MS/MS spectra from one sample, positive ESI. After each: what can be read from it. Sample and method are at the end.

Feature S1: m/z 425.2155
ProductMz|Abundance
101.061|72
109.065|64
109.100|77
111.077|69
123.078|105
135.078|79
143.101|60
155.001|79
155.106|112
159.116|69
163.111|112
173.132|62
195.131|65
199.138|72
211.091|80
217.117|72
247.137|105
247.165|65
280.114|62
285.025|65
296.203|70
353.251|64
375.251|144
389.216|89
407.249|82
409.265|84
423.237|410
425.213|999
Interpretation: Fragments with one fitting formula: 173.132 C13H17+, 159.116 C12H15+, 155.106 C9H15O2+, 109.065 C7H9O+. Retention time: 4.2 min.

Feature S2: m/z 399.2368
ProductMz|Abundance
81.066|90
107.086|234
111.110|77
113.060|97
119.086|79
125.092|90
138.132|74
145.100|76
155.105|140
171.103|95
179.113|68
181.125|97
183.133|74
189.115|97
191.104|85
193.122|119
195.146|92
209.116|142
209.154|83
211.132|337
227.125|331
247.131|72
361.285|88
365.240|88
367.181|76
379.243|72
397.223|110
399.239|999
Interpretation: Best ion formula, uncertain: C21H35O7+. Retention time: 4.4 min.

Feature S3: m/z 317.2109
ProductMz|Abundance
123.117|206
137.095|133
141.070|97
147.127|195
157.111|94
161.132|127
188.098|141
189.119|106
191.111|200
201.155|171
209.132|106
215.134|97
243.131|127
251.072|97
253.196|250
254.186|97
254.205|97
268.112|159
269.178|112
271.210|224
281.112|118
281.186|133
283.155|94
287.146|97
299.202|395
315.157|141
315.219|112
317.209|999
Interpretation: Ion formula C20H29O3+; adduct and structure open. Retention time: 4.3 min.

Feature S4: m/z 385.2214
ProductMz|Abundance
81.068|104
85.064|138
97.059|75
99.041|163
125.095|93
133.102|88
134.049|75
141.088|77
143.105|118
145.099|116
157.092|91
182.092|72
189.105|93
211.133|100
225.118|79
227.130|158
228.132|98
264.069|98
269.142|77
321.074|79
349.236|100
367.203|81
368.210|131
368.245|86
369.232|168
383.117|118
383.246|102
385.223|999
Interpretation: Best ion formula, uncertain: C20H33O7+. This scan alone may not settle the call. Retention time: 4.2 min.

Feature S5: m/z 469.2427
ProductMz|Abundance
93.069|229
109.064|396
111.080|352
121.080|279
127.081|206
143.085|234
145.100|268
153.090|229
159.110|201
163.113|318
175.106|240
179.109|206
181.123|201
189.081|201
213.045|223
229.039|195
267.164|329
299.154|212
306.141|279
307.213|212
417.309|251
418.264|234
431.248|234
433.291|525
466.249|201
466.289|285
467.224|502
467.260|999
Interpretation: Fragments with one fitting formula: 145.100 C11H13+, 143.085 C11H11+, 93.069 C7H9+. Retention time: 4.4 min.

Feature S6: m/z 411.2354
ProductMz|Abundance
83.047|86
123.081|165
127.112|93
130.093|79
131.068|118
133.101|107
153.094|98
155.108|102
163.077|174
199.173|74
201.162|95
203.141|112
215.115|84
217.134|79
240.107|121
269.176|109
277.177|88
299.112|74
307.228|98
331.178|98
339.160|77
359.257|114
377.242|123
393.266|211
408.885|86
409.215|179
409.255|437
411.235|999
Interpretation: Best ion formula, uncertain: C22H35O7+. This scan alone may not settle the call. Retention time: 4.3 min.

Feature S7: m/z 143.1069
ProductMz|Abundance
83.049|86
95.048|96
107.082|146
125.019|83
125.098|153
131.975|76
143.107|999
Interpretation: Ion formula C8H15O2+; adduct and structure open. This scan alone may not settle the call. Retention time: 4.2 min.

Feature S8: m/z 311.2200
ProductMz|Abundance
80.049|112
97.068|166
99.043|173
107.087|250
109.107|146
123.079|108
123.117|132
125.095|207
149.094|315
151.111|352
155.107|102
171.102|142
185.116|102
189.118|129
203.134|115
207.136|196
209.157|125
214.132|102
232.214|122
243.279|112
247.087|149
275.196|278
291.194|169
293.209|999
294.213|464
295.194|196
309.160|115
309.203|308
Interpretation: Ion formula C18H31O4+; adduct and structure open. This scan alone may not settle the call. Retention time: 4.2 min.

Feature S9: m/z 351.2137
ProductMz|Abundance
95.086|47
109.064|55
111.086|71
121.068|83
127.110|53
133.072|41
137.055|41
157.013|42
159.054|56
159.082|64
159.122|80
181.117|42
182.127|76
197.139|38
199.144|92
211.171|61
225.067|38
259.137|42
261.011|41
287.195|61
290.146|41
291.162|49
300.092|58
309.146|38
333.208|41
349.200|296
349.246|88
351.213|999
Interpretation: Best ion formula, uncertain: C18H32NaO5+. This scan alone may not settle the call. Retention time: 4.2 min.

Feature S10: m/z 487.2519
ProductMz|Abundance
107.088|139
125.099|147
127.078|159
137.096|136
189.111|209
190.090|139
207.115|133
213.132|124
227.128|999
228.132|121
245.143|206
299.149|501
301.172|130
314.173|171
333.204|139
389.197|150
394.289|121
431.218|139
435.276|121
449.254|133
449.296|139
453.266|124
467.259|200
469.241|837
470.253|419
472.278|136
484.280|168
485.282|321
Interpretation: Neutral losses: H2O to 469.241. Fragments with one fitting formula: 137.096 C9H13O+. Candidate ion formulas, none certain: C26H33F2N4O3+ (60% of fragment height). Retention time: 4.4 min.

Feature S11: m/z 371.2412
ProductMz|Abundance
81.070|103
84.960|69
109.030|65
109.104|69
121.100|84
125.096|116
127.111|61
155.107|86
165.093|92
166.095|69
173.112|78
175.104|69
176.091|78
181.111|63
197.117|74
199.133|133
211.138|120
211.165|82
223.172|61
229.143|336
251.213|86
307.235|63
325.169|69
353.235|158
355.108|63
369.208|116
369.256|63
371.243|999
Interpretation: Best ion formula, uncertain: C20H35O6+. This scan alone may not settle the call. Retention time: 4.3 min.

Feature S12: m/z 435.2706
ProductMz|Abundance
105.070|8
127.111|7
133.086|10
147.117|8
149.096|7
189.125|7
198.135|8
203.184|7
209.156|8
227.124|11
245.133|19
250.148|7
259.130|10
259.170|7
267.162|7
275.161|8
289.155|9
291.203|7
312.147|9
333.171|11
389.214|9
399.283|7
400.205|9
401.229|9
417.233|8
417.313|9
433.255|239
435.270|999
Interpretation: Best ion formula, uncertain: C23H40NaO6+. This scan alone may not settle the call. Retention time: 4.4 min.

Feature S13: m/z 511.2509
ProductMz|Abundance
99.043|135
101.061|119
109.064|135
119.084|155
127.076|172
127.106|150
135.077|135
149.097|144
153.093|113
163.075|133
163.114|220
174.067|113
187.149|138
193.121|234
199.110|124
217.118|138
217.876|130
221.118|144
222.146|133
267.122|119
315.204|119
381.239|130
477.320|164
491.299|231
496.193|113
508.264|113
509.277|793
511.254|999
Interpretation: Fragments with one fitting formula: 127.076 C7H11O2+. Retention time: 4.2 min.

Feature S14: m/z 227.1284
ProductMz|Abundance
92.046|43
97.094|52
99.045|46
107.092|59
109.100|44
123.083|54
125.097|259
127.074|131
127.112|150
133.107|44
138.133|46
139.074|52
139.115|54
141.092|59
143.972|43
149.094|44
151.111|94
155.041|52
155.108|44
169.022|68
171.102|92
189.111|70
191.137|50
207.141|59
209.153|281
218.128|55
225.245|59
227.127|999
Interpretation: Best ion formula, uncertain: C12H19O4+. This scan alone may not settle the call. Retention time: 4.2 min.

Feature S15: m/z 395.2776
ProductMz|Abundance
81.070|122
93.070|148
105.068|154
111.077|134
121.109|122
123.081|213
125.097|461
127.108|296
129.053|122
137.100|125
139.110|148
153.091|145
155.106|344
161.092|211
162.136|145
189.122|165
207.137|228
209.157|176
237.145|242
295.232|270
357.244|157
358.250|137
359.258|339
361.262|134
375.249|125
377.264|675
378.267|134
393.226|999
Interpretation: Fragments with one fitting formula: 155.106 C9H15O2+, 153.091 C9H13O2+, 125.097 C8H13O+, 123.081 C8H11O+, 93.070 C7H9+, 81.070 C6H9+. Retention time: 4.3 min.
